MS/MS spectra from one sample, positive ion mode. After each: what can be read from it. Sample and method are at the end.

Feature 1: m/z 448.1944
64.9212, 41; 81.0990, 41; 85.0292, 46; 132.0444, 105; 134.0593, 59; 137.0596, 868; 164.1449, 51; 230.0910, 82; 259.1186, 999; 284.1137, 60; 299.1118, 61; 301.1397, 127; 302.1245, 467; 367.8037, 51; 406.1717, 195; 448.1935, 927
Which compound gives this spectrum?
[M+H]+ of C19H25N7O6; best candidate, uncertain: NC1=NC2NCC(CNc3ccc(C(=O)NC(CCC(=O)O)C(=O)O)cc3)NC2C(=O)N1. Class: Carboxylic acids and derivatives. Confidence 0.55. It comes off at 0.8 min.
Possible structures for C19H25N7O6 [M+H]+ (probability): NC1=NC2NCC(CNc3ccc(C(=O)NC(CCC(=O)O)C(=O)O)cc3)NC2C(=O)N1 55%; none of these 45%
Peaks: 448.1935 precursor; 406.1717 C18H24N5O6+ (loss of CH2N2); 302.1245 C14H16N5O3+; 137.0596 C8H9O2+; 132.0444 C8H6NO+; 85.0292 C4H5O2+

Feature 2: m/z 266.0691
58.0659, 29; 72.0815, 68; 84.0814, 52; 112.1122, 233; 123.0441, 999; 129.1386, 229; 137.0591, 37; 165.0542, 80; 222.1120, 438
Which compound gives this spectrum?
Likely formula C9H15NO6S ([M+H]+, ion C9H16NO6S+). Class: Carboxylic acids and derivatives. A better scan would help confirm this. Confidence 0.91. It comes off at 0.8 min.
Possible structures for C9H15NO6S [M+H]+ (probability): CSCCC(NC(=O)CC(O)C(=O)O)C(=O)O 46%; CSCCC(NC(=O)C(O)CC(=O)O)C(=O)O 12%; none of these 42%
Peaks: 165.0542 C9H9O3+; 123.0441 C7H7O2+; 112.1122 C7H14N+; 84.0814 C5H10N+; 72.0815 C4H10N+

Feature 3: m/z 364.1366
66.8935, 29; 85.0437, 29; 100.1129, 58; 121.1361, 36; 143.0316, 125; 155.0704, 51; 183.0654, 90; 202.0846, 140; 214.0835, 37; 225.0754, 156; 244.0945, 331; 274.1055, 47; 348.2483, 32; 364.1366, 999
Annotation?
Best ion formula, uncertain: C16H23NNaO7+. Confidence 0.70. It comes off at 1.0 min.
Possible structures for C16H23NO7 [M+Na]+ (probability): COc1cc(C=CCNC(C=O)C(O)C(O)C(O)CO)ccc1O 19%; none of these 81%
Peaks: 364.1366 precursor; 274.1055 C13H17NNaO4+ (loss of C3H6O3); 244.0945 C12H15NNaO3+; 214.0835 C11H13NNaO2+; 202.0846 C10H13NNaO2+; 183.0654 C9H11O4+; 155.0704 C8H11O3+; 143.0316 C4H8NaO4+; 100.1129 C6H14N+

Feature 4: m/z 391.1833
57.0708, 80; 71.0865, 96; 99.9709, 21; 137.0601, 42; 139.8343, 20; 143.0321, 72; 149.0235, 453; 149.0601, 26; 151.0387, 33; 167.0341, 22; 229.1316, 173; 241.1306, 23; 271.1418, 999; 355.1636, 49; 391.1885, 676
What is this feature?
Precursor loses C6H10O5 to 229.1316. Fragments with one fitting formula: 71.0865 C5H11+, 57.0708 C4H9+. It comes off at 0.8 min.

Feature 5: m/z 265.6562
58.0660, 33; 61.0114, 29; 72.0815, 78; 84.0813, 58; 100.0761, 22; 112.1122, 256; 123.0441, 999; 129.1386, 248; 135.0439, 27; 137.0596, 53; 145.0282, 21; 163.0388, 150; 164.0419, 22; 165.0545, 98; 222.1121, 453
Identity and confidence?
No confident match or formula. It comes off at 0.8 min.

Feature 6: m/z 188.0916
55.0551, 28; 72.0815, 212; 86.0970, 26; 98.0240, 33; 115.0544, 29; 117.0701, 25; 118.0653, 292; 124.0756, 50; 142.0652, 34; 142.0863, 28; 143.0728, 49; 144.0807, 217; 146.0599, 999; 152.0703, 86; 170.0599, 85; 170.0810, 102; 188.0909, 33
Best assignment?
Best ion formula, uncertain: C8H14NO4+. A better scan would help confirm this. Some main peaks are unassigned, so the spectrum may be mixed. It comes off at 0.8 min.

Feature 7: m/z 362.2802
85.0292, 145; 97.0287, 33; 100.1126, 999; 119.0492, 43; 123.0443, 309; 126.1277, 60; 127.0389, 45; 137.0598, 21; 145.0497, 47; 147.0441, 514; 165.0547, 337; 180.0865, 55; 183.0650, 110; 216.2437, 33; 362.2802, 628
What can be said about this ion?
Likely formula C21H35N3O2 ([M+H]+, ion C21H36N3O2+). Class: Cinnamic acids and derivatives. Confidence 0.89. It comes off at 0.9 min.
Possible structures for C21H35N3O2 [M+H]+ (probability): CN(C)CCCCN(CCCCN(C)C)C(=O)C=Cc1ccc(O)cc1 (in silico) 23%; none of these 77%
Peaks: 362.2802 precursor; 165.0547 C7H7N3O2+•; 147.0441 C9H7O2+; 126.1277 C8H16N+; 123.0443 C7H7O2+; 119.0492 C8H7O+; 100.1126 C6H14N+; 85.0292 C4H5O2+

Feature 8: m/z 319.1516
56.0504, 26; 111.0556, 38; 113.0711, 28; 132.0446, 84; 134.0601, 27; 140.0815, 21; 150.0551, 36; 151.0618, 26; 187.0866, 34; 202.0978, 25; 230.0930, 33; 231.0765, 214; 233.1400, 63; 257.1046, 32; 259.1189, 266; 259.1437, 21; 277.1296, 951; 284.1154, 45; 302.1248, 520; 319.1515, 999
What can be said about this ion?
Best ion formula, uncertain: C14H19N6O3+. A better scan would help confirm this. Confidence 0.75. It comes off at 0.9 min.
Peaks: 319.1515 precursor; 302.1248 C14H16N5O3+ (loss of NH3); 284.1154 C14H14N5O2+ (loss of H2O + NH3); 277.1296 C13H17N4O3+ (loss of CH2N2); 259.1189 C13H15N4O2+ (loss of CH4N2O); 233.1400 C12H17N4O+ (loss of C2H2N2O2); 231.0765 C12H11N2O3+ (loss of C2H8N4); 132.0446 C8H6NO+; 111.0556 C5H7N2O+

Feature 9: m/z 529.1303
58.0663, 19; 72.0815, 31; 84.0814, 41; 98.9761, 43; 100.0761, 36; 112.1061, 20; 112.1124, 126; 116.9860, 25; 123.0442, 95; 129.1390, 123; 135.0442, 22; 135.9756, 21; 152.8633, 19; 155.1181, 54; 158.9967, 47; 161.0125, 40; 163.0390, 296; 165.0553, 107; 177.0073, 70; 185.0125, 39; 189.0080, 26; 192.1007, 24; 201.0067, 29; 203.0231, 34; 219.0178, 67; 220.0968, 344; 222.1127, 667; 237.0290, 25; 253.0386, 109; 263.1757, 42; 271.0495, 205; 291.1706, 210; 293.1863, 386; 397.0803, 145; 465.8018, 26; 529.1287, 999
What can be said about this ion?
Fragments with one fitting formula: 129.1390 C7H17N2+, 112.1124 C7H14N+, 84.0814 C5H10N+. Ranked ion formulas (unconfirmed): C21H25N2O14+, score 0.34. It comes off at 0.9 min.

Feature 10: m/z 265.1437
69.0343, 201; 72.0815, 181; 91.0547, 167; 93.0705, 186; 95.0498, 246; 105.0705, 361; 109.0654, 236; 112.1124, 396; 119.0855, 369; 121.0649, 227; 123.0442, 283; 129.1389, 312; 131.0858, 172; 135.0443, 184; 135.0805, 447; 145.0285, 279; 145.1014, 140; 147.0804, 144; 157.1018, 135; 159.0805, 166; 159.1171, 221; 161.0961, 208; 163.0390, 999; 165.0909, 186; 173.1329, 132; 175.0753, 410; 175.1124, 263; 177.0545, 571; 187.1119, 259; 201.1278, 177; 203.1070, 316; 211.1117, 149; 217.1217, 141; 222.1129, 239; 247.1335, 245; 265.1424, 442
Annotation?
Precursor loses H2O to 247.1335, 3 H2O to 211.1117, CH2O2 + H2O to 201.1278, C6H10O4 to 119.0855. Fragments with one fitting formula: 173.1329 C13H17+, 159.1171 C12H15+, 157.1018 C12H13+, 145.1014 C11H13+, 131.0858 C10H11+, 129.1389 C7H17N2+, 119.0855 C9H11+, 112.1124 C7H14N+, 109.0654 C7H9O+, 105.0705 C8H9+, 95.0498 C6H7O+, 93.0705 C7H9+, 91.0547 C7H7+, 72.0815 C4H10N+, 69.0343 C4H5O+. Possible markers: 91.0547 (benzyl or tropylium). It comes off at 0.8 min.

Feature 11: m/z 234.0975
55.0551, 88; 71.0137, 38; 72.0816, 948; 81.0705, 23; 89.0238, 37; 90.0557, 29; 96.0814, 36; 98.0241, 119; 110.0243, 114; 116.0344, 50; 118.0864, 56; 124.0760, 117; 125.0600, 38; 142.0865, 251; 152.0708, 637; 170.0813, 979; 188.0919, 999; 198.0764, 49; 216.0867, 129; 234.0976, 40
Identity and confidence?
[M+H]+ of C9H15NO6; best candidate, uncertain: CC(C)C(NC(=O)C(O)CC(=O)O)C(=O)O. Class: Carboxylic acids and derivatives. Confidence 0.56. It comes off at 0.8 min.
Possible structures for C9H15NO6 [M+H]+ (probability): CC(C)C(NC(=O)C(O)CC(=O)O)C(=O)O 56%; CC(C)C(NC(=O)CC(O)C(=O)O)C(=O)O 15%; none of these 29%
Peaks: 234.0976 precursor; 216.0867 C9H14NO5+ (loss of H2O); 198.0764 C9H12NO4+ (loss of 2 H2O); 188.0919 C8H14NO4+ (loss of CH2O2); 170.0813 C8H12NO3+ (loss of CH2O2 + H2O); 152.0708 C8H10NO2+ (loss of CH6O4); 142.0865 C7H12NO2+ (loss of C2H4O4); 124.0760 C7H10NO+; 118.0864 C5H12NO2+; 116.0344 C4H6NO3+; 110.0243 C5H4NO2+; 98.0241 C4H4NO2+; 72.0816 C4H10N+; 55.0551 C4H7+

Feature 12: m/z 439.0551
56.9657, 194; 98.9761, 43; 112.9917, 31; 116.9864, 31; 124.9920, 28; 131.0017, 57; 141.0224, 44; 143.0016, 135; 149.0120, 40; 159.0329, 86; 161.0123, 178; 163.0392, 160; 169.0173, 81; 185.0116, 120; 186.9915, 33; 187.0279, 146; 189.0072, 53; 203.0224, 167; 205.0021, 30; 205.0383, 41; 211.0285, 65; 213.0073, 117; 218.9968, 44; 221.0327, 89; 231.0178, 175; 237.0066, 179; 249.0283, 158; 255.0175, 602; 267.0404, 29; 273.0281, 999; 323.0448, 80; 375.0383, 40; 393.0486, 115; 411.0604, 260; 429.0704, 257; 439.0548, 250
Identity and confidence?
Reads as metal adduct ion. Confidence 0.85. It comes off at 0.9 min.

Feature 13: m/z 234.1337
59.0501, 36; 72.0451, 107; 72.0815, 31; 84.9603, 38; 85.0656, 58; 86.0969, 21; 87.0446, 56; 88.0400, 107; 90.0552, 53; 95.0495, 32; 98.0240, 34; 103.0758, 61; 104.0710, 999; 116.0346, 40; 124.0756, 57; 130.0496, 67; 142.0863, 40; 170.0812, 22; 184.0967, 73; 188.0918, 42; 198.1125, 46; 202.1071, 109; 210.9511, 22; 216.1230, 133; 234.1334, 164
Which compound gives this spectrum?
[M+H]+ of C10H19NO5; best candidate, uncertain: Methyl pantothenate, COC(=O)CCNC(=O)C(O)C(C)(C)CO. Class: Carboxylic acids and derivatives. Confidence 0.64. It comes off at 1.0 min.
Possible structures for C10H19NO5 [M+H]+ (probability): Methyl pantothenate, COC(=O)CCNC(=O)C(O)C(C)(C)CO 64%; none of these 36%
Peaks: 234.1334 precursor; 216.1230 C10H18NO4+ (loss of H2O); 202.1071 C9H16NO4+ (loss of CH4O); 198.1125 C10H16NO3+ (loss of 2 H2O); 188.0918 C8H14NO4+ (loss of C2H6O); 184.0967 C9H14NO3+ (loss of CH6O2); 142.0863 C7H12NO2+ (loss of C3H8O3); 130.0496 C5H8NO3+; 124.0756 C7H10NO+; 104.0710 C4H10NO2+; 103.0758 C5H11O2+; 90.0552 C3H8NO2+; 88.0400 C3H6NO2+; 87.0446 C4H7O2+; 85.0656 C5H9O+; 72.0451 C3H6NO+

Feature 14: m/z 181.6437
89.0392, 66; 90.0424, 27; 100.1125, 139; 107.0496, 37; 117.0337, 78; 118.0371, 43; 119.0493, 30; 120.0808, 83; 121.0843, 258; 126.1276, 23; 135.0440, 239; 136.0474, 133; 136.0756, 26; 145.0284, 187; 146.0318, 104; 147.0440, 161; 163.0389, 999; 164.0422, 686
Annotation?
No confident match or formula. It comes off at 1.0 min.

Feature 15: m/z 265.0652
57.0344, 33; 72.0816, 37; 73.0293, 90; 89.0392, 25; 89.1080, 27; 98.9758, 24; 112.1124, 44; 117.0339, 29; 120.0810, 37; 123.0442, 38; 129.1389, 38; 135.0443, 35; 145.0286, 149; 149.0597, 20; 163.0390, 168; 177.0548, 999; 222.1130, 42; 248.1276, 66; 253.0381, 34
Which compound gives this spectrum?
Fragments with one fitting formula: 73.0293 C3H5O2+. Ranked ion formulas (unconfirmed): C12H13N2O3S+, score 0.24. It comes off at 0.9 min.

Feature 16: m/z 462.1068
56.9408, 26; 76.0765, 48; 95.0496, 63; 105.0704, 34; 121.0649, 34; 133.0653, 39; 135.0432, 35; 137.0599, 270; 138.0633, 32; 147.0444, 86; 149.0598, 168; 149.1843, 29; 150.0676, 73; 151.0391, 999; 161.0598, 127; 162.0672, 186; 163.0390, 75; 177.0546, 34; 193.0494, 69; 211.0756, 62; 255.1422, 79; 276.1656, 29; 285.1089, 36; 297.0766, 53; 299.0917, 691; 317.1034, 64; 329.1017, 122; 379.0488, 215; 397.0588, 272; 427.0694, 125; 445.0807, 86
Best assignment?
Precursor loses H2O + NH3 to 427.0694. Ranked ion formulas (unconfirmed): C18H24NO11S+, score 0.76; C21H21ClN3O7+, score 0.12. Assuming C18H24NO11S+: peaks explained: 445.0807 C18H21O11S+, 427.0694 C18H19O10S+, 397.0588 C17H17O9S+, 379.0488 C17H15O8S+, 317.1034 C17H17O6+, 299.0917 C17H15O5+, 297.0766 C17H13O5+, 211.0756 C14H11O2+, 193.0494 C10H9O4+, 163.0390 C9H7O3+, 161.0598 C10H9O2+, 151.0391 C8H7O3+, 149.0598 C9H9O2+, 147.0444 C9H7O2+, 137.0599 C8H9O2+, 95.0496 C6H7O+. It comes off at 0.9 min.

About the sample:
Organism or sample type: Solanum tuberosum
Acquired on: Orbitrap
Sample: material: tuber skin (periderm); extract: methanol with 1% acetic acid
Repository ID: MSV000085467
